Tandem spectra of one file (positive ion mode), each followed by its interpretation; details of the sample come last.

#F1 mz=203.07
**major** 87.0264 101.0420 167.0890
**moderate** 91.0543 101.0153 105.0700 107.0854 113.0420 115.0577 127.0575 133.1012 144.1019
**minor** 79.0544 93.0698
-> Small ions: 105.0700 C8H9+, 93.0698 C7H9+, 91.0543 C7H7+, 79.0544 C6H7+. Eluted at 2.3 min.

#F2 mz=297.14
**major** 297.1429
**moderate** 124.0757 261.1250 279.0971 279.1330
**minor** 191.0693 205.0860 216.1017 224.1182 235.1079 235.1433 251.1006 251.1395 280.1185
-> Reads as calcium adduct ion (CaC9H27N3O3S+). Confidence 0.55. Eluted at 2.4 min.

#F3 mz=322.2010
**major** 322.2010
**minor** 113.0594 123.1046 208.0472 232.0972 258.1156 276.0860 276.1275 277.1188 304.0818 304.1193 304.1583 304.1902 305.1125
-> Small ions: 113.0594 C6H9O2+. Eluted at 2.4 min.

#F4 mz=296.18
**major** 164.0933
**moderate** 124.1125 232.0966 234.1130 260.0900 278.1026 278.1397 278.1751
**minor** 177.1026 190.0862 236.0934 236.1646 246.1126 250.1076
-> Small ions: 124.1125 C8H14N+. Eluted at 2.5 min.

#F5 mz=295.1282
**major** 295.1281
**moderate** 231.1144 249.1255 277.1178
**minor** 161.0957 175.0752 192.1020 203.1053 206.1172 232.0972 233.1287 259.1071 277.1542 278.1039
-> Unassigned. Eluted at 2.5 min.

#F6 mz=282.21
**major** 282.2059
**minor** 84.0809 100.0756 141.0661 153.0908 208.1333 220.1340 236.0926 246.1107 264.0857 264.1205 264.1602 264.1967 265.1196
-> No annotation. Eluted at 2.7 min.

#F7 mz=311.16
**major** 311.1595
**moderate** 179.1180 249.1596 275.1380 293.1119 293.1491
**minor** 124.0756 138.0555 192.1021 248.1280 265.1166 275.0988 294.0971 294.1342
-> Small ions: 138.0555 C7H8NO2+, 124.0756 C7H10NO+. Eluted at 2.8 min.

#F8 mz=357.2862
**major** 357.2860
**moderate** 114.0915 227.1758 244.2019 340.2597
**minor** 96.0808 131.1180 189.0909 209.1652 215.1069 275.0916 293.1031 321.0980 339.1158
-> Small ions: 131.1180 C6H15N2O+, 114.0915 C6H12NO+, 96.0808 C6H10N+. Eluted at 2.8 min.

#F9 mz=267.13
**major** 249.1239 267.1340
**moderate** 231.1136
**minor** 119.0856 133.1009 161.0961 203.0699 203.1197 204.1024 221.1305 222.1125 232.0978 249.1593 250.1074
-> Reads as calcium adduct ion (CaC10H27O3S+). Confidence 0.51. Eluted at 2.8 min.

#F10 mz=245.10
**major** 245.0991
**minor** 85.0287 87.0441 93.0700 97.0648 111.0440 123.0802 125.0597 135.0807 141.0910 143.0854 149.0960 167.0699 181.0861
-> Small ions: 143.0854 C11H11+, 135.0807 C9H11O+, 125.0597 C7H9O2+, 123.0802 C8H11O+, 111.0440 C6H7O2+, 97.0648 C6H9O+, 93.0700 C7H9+, 87.0441 C4H7O2+. Eluted at 2.9 min.

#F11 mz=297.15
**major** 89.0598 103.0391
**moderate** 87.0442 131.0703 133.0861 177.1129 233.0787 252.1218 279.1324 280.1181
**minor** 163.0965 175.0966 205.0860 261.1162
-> Small ions: 133.0861 C6H13O3+, 131.0703 C6H11O3+, 103.0391 C4H7O3+, 89.0598 C4H9O2+, 87.0442 C4H7O2+. Eluted at 3.0 min.

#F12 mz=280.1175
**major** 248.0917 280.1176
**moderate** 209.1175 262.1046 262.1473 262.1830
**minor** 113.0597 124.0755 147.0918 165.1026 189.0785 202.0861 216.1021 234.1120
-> Small ions: 147.0918 C9H11N2+, 124.0755 C7H10NO+, 113.0597 C6H9O2+. Eluted at 3.1 min.

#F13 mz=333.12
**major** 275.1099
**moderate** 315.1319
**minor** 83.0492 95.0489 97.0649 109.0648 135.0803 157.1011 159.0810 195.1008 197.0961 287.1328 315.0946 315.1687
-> Small ions: 97.0649 C6H9O+, 95.0489 C6H7O+, 83.0492 C5H7O+. Eluted at 3.1 min.

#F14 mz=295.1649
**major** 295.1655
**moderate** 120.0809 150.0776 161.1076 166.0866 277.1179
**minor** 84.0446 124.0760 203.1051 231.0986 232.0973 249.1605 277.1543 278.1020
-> Small ions: 166.0866 C9H12NO2+, 161.1076 C10H13N2+, 150.0776 C6H8N5+, 124.0760 C7H10NO+, 120.0809 C8H10N+, 84.0446 C4H6NO+. Eluted at 3.1 min.

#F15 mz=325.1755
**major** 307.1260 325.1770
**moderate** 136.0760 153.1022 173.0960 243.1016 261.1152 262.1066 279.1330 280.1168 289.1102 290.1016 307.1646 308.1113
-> Likely metal adduct ion. Confidence 0.56. Eluted at 3.2 min.

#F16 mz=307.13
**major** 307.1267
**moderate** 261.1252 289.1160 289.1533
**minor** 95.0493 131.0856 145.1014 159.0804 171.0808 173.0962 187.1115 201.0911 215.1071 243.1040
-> Small ions: 145.1014 C11H13+, 131.0856 C10H11+, 95.0493 C6H7O+. Eluted at 3.2 min.

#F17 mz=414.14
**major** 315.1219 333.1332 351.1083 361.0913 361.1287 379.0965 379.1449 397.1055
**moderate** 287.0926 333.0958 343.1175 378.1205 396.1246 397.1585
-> Unassigned. Eluted at 3.3 min.

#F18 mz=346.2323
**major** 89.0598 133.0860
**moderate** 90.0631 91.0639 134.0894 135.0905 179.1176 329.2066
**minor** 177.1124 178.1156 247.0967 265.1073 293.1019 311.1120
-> Small ions: 133.0860 C6H13O3+, 89.0598 C4H9O2+. Eluted at 3.3 min.

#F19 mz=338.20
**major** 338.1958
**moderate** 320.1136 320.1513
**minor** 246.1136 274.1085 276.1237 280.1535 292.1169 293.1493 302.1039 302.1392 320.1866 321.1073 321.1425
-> Unknown. Eluted at 3.3 min.

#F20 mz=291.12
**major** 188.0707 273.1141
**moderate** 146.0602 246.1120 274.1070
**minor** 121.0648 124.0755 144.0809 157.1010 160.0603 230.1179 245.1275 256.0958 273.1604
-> Small ions: 144.0809 C10H10N+, 124.0755 C7H10NO+, 121.0648 C8H9O+. Eluted at 3.3 min.

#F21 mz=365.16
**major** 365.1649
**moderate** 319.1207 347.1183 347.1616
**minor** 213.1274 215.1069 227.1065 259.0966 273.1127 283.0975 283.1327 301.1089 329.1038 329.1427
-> No confident match or formula. Eluted at 3.3 min.

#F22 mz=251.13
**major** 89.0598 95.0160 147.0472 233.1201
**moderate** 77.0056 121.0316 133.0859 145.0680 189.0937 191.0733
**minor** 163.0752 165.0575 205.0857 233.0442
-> Small ions: 133.0859 C6H13O3+, 89.0598 C4H9O2+. Eluted at 3.4 min.

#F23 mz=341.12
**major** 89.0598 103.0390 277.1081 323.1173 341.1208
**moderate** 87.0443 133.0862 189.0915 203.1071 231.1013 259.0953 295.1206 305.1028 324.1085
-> Reads as calcium adduct ion (CaC14H25N2O3S+). Confidence 0.58. Eluted at 3.4 min.

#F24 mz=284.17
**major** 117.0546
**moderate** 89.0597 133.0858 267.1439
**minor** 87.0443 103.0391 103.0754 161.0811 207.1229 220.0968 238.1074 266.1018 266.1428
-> Small ions: 133.0858 C6H13O3+, 89.0597 C4H9O2+. Eluted at 3.4 min.

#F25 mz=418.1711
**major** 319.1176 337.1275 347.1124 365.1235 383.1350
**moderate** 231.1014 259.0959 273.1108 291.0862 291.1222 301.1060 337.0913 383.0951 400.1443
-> Not annotated. Eluted at 3.5 min.

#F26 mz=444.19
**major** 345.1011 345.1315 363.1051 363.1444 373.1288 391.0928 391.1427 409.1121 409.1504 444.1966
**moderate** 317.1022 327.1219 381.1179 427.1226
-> No annotation. Eluted at 3.6 min.

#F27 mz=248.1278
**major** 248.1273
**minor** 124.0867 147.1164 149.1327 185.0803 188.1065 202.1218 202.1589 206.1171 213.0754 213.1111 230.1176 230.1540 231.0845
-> Small ions: 149.1327 C11H17+, 147.1164 C11H15+, 124.0867 C6H10N3+. Eluted at 3.6 min.

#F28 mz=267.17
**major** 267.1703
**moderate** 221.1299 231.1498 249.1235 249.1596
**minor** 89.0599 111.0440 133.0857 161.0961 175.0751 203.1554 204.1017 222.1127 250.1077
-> Small ions: 133.0857 C6H13O3+, 111.0440 C6H7O2+, 89.0599 C4H9O2+. Eluted at 3.7 min.

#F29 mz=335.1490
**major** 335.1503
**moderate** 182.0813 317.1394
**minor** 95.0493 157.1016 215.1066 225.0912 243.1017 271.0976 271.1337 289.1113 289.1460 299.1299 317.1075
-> Small ions: 157.1016 C12H13+, 95.0493 C6H7O+. Eluted at 3.7 min.

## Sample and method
Source given for the study: environmental samples
Acquired on: Q Exactive
Setting: coral reef
Material: coral reef seawater dissolved organic matter
Extract: PPL solid phase extraction
Title: Coral Reef DOM - HRAMP
Keywords: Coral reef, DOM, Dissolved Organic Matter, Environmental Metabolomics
